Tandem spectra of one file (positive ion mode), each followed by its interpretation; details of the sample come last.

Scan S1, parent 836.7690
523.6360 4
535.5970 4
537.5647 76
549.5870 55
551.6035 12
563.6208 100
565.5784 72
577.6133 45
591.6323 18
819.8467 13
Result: Composition C52H102NO6+; not identified further. A better scan would help confirm this. Retention time: 27.9 min.

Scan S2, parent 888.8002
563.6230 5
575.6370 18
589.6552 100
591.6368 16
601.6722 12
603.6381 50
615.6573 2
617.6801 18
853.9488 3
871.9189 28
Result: Composition C56H106NO6+; not identified further. A better scan would help confirm this. Retention time: 28.0 min.

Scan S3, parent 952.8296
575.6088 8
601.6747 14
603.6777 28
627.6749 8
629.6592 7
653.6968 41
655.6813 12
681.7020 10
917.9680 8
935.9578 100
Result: Ion formula probably C61H110NO6+. Some main peaks are unassigned, so the spectrum may be mixed. Retention time: 28.0 min.

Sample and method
Organism: Homo sapiens
Acquired on: LTQ Orbitrap Velos
Extract: chloroform/methanol lipid phase (MPLEx)
Material: hepatocarcinoma cell line cells
Treatment: mock infection (no virus)
Method: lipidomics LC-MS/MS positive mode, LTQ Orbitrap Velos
Time: 48 h
Dataset: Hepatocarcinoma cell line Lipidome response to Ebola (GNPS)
